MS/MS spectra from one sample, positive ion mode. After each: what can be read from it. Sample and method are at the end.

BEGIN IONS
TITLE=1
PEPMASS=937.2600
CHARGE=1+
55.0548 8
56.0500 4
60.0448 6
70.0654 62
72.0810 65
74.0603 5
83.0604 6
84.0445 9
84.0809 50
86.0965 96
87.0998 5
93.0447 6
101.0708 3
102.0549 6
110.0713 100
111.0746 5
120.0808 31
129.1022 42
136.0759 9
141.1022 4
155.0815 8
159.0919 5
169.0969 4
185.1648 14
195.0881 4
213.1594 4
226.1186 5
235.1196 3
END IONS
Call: Fragments with one fitting formula: 110.0713 C5H8N3+, 86.0965 C5H12N+, 84.0809 C5H10N+, 72.0810 C4H10N+, 70.0654 C4H8N+. Formula: undetermined. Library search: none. Observed at 4.4 min.

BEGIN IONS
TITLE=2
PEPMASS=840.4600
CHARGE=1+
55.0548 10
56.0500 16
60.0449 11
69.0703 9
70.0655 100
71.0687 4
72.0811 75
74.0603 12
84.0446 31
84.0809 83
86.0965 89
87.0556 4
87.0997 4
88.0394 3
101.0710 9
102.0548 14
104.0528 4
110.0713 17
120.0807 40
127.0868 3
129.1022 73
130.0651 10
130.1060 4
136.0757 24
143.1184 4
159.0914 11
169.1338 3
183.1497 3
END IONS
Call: Fragments with one fitting formula: 129.1022 C6H13N2O+, 86.0965 C5H12N+, 84.0809 C5H10N+, 72.0811 C4H10N+, 70.0655 C4H8N+. Formula: undetermined. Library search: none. Observed at 4.0 min.

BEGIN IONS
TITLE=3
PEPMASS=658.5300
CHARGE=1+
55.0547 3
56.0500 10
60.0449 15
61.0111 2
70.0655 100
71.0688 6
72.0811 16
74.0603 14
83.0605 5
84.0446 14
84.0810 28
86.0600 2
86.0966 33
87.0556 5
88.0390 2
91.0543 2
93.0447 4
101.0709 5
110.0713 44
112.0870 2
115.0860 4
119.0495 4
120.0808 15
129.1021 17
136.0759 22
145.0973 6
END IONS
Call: Fragments with one fitting formula: 136.0759 C8H10NO+, 110.0713 C5H8N3+, 86.0966 C5H12N+, 84.0810 C5H10N+, 70.0655 C4H8N+. Formula: undetermined. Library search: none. Observed at 3.3 min.

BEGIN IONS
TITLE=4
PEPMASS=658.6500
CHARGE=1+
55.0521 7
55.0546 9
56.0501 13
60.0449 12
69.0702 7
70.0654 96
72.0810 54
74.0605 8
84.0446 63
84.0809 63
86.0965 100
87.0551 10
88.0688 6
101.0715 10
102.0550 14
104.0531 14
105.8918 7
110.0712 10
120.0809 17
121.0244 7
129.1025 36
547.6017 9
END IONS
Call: Formula candidates: C44H84NO2+ (score 0.86, explains 71%). Under C44H84NO2+: fragment formulas: 69.0702 C5H9+, 55.0546 C4H7+. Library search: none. Observed at 4.1 min.

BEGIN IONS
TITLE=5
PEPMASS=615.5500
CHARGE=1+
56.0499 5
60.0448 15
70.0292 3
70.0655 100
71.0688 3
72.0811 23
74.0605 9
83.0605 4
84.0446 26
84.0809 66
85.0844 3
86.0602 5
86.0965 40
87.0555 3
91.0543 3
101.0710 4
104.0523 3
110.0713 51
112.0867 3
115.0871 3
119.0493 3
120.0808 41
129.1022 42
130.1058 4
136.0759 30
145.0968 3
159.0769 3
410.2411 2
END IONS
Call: Fragments with one fitting formula: 129.1022 C6H13N2O+, 120.0808 C8H10N+, 110.0713 C5H8N3+, 84.0809 C5H10N+, 70.0655 C4H8N+. Formula: undetermined. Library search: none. Observed at 3.4 min.

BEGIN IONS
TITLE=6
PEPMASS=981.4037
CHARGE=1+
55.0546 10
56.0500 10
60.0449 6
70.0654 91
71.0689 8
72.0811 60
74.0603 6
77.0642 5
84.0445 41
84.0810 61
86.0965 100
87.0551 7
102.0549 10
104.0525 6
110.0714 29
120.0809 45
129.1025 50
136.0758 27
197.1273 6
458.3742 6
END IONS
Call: Fragments with one fitting formula: 129.1025 C6H13N2O+, 86.0965 C5H12N+, 84.0810 C5H10N+, 72.0811 C4H10N+, 70.0654 C4H8N+. Formula: undetermined. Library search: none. Observed at 4.4 min.

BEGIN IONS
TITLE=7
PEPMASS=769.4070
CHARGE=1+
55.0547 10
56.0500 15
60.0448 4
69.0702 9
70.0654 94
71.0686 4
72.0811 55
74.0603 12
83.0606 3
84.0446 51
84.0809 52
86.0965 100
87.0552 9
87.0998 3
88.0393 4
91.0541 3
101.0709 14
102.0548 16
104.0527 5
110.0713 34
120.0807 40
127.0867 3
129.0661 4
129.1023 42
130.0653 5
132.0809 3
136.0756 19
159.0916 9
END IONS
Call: Fragments with one fitting formula: 86.0965 C5H12N+, 84.0809 C5H10N+, 84.0446 C4H6NO+, 72.0811 C4H10N+, 70.0654 C4H8N+. Formula: undetermined. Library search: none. Observed at 4.5 min.

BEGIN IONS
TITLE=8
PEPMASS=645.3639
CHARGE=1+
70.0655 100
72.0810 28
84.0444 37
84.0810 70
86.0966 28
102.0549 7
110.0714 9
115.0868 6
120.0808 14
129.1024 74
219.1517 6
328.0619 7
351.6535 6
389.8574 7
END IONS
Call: Fragments with one fitting formula: 129.1024 C6H13N2O+, 86.0966 C5H12N+, 84.0810 C5H10N+, 84.0444 C4H6NO+, 70.0655 C4H8N+. Formula: undetermined. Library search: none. Observed at 3.2 min.

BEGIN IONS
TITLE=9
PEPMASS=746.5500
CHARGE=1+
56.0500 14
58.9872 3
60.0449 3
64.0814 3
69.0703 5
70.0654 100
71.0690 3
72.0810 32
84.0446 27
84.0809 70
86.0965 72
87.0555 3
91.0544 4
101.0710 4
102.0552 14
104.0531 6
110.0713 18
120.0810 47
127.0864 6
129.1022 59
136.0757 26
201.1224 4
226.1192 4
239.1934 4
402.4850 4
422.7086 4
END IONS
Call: Fragments with one fitting formula: 129.1022 C6H13N2O+, 120.0810 C8H10N+, 86.0965 C5H12N+, 84.0809 C5H10N+, 70.0654 C4H8N+. Formula: undetermined. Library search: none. Observed at 3.8 min.

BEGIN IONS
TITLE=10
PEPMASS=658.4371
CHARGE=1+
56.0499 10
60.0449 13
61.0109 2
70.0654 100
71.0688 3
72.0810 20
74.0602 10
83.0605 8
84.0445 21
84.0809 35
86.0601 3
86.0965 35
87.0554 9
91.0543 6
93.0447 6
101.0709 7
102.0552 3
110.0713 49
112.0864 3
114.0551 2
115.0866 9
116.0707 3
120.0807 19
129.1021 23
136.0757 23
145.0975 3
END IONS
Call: Fragments with one fitting formula: 129.1021 C6H13N2O+, 110.0713 C5H8N3+, 86.0965 C5H12N+, 84.0809 C5H10N+, 70.0654 C4H8N+. Formula candidates: C44H56N3O2+ (score 0.15, explains 100%). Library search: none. Observed at 3.3 min.

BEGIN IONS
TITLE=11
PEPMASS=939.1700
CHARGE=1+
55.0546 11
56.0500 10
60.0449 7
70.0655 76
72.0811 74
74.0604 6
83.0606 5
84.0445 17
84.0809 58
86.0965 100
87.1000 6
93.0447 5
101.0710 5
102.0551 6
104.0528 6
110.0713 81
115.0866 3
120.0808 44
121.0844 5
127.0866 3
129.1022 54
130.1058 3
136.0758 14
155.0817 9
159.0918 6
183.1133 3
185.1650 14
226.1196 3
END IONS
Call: Fragments with one fitting formula: 110.0713 C5H8N3+, 86.0965 C5H12N+, 84.0809 C5H10N+, 72.0811 C4H10N+, 70.0655 C4H8N+. Formula: undetermined. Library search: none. Observed at 4.4 min.

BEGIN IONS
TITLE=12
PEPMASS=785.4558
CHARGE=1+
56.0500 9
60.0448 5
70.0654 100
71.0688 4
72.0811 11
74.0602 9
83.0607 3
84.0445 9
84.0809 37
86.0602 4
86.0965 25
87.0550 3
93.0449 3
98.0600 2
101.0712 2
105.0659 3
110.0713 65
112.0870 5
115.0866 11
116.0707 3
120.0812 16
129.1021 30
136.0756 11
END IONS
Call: Fragments with one fitting formula: 129.1021 C6H13N2O+, 110.0713 C5H8N3+, 86.0965 C5H12N+, 84.0809 C5H10N+, 70.0654 C4H8N+. Formula: undetermined. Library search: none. Observed at 3.3 min.

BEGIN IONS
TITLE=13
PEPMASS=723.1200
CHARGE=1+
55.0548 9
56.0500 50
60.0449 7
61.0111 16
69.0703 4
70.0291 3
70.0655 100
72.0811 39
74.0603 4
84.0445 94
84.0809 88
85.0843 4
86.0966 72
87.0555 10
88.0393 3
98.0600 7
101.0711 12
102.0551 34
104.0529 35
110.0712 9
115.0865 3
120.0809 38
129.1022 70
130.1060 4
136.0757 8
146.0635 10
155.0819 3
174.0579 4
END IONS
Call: Fragments with one fitting formula: 129.1022 C6H13N2O+, 86.0966 C5H12N+, 84.0809 C5H10N+, 84.0445 C4H6NO+, 70.0655 C4H8N+. Formula: undetermined. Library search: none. Observed at 4.1 min.

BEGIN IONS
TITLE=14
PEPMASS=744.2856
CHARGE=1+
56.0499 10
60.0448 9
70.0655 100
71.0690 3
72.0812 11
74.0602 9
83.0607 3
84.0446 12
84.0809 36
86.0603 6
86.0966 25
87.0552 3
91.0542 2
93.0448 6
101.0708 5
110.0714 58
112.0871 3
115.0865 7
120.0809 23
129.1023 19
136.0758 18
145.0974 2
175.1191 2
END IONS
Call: Fragments with one fitting formula: 120.0809 C8H10N+, 110.0714 C5H8N3+, 86.0966 C5H12N+, 84.0809 C5H10N+, 70.0655 C4H8N+. Formula candidates: C50H38N3O4+ (score 0.09, explains 98%). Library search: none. Observed at 3.3 min.

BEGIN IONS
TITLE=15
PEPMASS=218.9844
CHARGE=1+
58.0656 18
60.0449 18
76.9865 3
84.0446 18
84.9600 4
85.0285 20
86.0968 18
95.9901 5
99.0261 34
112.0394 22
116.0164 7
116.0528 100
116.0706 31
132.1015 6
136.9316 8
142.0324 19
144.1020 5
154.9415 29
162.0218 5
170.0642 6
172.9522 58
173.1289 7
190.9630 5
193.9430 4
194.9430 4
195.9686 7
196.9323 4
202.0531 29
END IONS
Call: Likely inorganic or metal-containing ion. A better scan would help confirm this. Estimated probability 0.78. Observed at 0.5 min.

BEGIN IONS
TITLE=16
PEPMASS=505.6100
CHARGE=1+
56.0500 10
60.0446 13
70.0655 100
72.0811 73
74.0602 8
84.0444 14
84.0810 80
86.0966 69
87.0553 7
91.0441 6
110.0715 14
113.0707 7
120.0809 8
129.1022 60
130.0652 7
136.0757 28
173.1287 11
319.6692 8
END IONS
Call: Fragments with one fitting formula: 129.1022 C6H13N2O+, 86.0966 C5H12N+, 84.0810 C5H10N+, 72.0811 C4H10N+, 70.0655 C4H8N+. Formula: undetermined. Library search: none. Observed at 3.3 min.

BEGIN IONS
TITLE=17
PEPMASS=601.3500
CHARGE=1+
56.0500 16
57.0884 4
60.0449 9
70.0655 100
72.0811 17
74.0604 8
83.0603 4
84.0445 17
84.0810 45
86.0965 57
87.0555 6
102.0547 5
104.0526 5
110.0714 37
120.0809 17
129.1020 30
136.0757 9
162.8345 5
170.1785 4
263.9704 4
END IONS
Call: Fragments with one fitting formula: 129.1020 C6H13N2O+, 110.0714 C5H8N3+, 86.0965 C5H12N+, 84.0810 C5H10N+, 70.0655 C4H8N+. Formula candidates: C34H45N6O4+ (score 0.08, explains 89%). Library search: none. Observed at 3.4 min.

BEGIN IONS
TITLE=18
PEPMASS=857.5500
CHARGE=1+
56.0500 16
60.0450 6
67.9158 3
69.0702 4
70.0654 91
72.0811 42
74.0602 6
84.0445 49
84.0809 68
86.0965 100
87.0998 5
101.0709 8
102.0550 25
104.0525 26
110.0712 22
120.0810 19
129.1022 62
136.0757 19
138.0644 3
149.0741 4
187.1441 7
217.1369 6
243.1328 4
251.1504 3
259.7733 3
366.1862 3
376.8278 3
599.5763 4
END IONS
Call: Fragments with one fitting formula: 129.1022 C6H13N2O+, 86.0965 C5H12N+, 84.0809 C5H10N+, 84.0445 C4H6NO+, 70.0654 C4H8N+. Formula: undetermined. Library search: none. Observed at 3.9 min.

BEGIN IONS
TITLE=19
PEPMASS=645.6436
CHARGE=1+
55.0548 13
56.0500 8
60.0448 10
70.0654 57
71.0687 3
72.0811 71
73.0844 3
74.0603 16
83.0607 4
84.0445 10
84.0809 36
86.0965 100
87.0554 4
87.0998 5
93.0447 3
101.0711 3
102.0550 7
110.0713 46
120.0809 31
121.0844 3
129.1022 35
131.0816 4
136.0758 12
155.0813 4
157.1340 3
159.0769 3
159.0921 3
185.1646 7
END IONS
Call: Fragments with one fitting formula: 110.0713 C5H8N3+, 86.0965 C5H12N+, 84.0809 C5H10N+, 72.0811 C4H10N+, 70.0654 C4H8N+. Formula: undetermined. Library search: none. Observed at 4.5 min.

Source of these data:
Sample origin: Mus musculus
Instrument: Q Exactive
Preparation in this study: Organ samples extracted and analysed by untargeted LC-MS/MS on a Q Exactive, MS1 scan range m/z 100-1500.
Sex: female
Study: ABX 3D Mouse Plates 22-28
Tags: 3DMouse
